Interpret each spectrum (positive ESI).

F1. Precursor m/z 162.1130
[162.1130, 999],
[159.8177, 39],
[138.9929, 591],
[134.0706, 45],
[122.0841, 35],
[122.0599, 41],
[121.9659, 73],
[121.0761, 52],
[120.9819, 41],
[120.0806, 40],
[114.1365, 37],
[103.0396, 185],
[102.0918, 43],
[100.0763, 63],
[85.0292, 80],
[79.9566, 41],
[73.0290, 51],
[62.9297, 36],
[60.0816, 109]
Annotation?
The ion is C7H16NO3+. Observed at 726 s.

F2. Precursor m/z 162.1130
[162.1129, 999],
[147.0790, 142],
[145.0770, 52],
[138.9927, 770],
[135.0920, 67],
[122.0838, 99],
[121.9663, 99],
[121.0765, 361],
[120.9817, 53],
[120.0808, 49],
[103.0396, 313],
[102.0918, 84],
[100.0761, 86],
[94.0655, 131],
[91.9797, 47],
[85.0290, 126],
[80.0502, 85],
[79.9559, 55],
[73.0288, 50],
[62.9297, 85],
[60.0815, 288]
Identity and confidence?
The ion is C7H16NO3+. Observed at 725 s.

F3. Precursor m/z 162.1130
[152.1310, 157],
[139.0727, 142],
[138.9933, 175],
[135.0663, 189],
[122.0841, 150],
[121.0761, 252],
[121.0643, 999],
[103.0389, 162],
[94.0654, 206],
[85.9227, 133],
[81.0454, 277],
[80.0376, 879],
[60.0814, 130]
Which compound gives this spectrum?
The ion is C7H16NO3+. This scan alone may not settle the call. Observed at 721 s.

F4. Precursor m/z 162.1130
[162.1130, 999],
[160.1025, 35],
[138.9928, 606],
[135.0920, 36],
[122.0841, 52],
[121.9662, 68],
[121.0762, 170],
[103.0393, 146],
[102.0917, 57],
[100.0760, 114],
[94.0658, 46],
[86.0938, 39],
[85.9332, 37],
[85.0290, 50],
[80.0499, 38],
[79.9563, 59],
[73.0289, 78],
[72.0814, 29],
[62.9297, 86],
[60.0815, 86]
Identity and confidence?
The ion is C7H16NO3+. Observed at 725 s.

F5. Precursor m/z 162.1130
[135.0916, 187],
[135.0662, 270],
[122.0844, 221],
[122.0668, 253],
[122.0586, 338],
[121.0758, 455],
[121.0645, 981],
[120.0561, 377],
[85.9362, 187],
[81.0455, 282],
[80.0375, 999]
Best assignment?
The ion is C7H16NO3+. This scan alone may not settle the call. Observed at 722 s.

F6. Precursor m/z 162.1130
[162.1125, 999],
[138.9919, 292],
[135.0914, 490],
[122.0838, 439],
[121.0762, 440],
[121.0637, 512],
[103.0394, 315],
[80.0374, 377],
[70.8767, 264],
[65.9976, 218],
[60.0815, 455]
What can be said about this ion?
The ion is C7H16NO3+. This scan alone may not settle the call. Observed at 722 s.

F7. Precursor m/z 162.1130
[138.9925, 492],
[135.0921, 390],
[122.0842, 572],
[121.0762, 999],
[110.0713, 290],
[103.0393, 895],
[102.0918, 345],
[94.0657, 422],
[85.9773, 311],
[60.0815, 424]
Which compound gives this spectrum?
The ion is C7H16NO3+. Observed at 723 s.

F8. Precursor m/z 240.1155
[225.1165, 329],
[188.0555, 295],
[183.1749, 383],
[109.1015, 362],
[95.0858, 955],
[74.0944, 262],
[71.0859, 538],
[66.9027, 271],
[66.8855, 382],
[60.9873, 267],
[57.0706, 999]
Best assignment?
Best ion formula, uncertain: C13H19ClNO+. This scan alone may not settle the call. (p = 0.81). Observed at 723 s.
Annotated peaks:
57.0706 = C4H9+
71.0859 = C5H11+
95.0858 = C7H11+
109.1015 = C8H13+

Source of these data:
Source given for the study: chemicals
Instrument: Q Exactive Plus
Preparation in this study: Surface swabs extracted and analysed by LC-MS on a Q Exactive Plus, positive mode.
Setting: door handle
Material: surface swab
Method: positive mode, Q Exactive Plus
Door handle site: C
Dataset: 06242021-swab-project- -run-by
